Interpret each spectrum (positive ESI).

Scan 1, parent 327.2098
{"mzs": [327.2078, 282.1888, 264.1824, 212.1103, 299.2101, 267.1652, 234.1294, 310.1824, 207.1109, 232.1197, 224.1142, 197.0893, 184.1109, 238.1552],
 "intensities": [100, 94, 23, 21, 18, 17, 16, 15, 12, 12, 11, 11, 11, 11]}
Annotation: Neutral losses: NH3 to 310.1824, CH3NO to 282.1888. Formula candidates: C17H31N2O2S+ (score 0.46, explains 52%). RT 143 s.

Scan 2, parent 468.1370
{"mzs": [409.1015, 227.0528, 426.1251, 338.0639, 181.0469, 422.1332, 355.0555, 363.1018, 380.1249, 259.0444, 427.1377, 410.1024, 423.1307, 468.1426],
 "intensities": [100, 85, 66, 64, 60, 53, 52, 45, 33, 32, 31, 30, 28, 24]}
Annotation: Neutral losses: C2H2O to 426.1251. RT 144 s.

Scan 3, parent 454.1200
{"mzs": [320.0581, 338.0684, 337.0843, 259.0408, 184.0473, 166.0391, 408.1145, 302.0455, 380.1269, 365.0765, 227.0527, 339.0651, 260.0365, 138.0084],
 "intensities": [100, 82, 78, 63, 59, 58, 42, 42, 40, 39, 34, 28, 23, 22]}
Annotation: Neutral losses: CH2O2 to 408.1145. RT 146 s.

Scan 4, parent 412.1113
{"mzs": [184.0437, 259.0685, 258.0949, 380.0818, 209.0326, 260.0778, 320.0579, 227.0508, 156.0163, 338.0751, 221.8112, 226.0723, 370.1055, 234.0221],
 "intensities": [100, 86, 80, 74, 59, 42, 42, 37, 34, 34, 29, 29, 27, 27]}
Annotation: Neutral losses: CH4O to 380.0818, C8H13NO5 to 209.0326. RT 148 s.

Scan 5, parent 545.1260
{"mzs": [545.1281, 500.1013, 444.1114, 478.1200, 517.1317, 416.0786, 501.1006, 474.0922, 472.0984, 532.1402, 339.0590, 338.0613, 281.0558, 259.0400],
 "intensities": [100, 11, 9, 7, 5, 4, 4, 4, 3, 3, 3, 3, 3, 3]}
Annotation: Neutral losses: CO to 517.1317, CH3NO to 500.1013, C5H7NO3 to 416.0786. Formula candidates: C21H25N2O15+ (score 0.21, explains 95%). RT 149 s.

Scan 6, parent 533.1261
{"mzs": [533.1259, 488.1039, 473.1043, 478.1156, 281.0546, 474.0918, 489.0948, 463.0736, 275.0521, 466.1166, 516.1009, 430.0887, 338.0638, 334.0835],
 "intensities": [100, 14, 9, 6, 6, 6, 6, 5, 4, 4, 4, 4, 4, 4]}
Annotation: Neutral losses: NH3 to 516.1009, CH3NO to 488.1039, C2H4O2 to 473.1043. Formula candidates: C20H25N2O15+ (score 0.61, explains 84%). The first would be C20H24N2O15 as [M+H]+. If C20H25N2O15+: fragments: 516.1009 C20H22NO15+, 489.0948 C18H21N2O14+, 488.1039 C19H22NO14+, 478.1156 C18H24NO14+, 474.0918 C18H20NO14+, 473.1043 C18H21N2O13+, 466.1166 C17H24NO14+, 463.0736 C17H19O15+, 281.0546 C15H9N2O4+, 275.0521 C9H11N2O8+. RT 150 s.

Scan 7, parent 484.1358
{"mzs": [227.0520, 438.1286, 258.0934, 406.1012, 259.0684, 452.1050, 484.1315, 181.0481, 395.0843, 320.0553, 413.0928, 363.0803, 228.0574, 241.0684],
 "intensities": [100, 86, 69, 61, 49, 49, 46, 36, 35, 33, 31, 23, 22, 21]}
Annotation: Neutral losses: CH2O2 to 438.1286. RT 156 s.

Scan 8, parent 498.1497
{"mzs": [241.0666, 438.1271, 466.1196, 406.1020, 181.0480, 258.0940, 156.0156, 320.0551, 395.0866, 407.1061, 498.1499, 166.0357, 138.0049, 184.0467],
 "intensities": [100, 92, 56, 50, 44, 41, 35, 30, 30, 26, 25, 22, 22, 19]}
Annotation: Neutral losses: CH4O to 466.1196, C2H4O2 to 438.1271. RT 173 s.

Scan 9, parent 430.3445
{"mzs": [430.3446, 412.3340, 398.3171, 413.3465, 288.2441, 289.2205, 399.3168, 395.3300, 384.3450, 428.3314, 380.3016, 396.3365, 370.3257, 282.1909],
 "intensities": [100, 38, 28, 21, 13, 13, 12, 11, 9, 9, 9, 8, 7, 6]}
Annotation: Neutral losses: H2O to 412.3340, CH4O to 398.3171. RT 198 s.

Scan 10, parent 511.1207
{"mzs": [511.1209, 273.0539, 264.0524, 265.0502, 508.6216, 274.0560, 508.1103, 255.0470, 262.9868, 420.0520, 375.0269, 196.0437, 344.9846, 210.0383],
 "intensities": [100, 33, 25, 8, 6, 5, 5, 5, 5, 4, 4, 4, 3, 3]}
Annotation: Ion formula probably C24H24NaO11+. This scan alone may not settle the call. RT 237 s.
Fragment ions: 511.1209 C24H24NaO11+ precursor; 265.0502 C16H9O4+; 255.0470 C9H12NaO7+

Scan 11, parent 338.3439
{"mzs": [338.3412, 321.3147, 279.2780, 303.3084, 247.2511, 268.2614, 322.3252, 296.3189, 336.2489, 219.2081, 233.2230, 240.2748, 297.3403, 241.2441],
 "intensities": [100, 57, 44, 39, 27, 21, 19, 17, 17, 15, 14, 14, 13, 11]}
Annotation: A weak lead: FA 22:1 amide, C22H43NO, [M+H]+. RT 338 s.

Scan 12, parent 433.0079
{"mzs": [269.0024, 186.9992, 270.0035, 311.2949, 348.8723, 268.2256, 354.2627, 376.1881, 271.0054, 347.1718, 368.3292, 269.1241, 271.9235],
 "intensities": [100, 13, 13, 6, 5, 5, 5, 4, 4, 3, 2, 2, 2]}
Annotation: Formula candidates: C18H15BrClN4O2+ (score 0.20, explains 54%). RT 398 s.

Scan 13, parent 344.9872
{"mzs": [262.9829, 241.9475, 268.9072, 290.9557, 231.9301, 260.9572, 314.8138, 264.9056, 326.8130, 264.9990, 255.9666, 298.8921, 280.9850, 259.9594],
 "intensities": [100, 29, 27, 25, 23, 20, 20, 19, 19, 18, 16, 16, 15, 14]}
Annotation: Neutral losses: 3 H2O to 290.9557. Formula candidates: C9H11KN2O8P+ (score 0.13, explains 63%). RT 404 s.

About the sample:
Mass spectrometer: microQTOF
Study design: Purified natural product standards from a freshwater cyanobacteria culture collection, run on a microQTOF for a GNPS library. No experimental groups are compared.
This injection: run type: standard; method: microQTOF
Data set: Freshwater Cyanobacteria Standards University of Hawaii at Manoa
Repository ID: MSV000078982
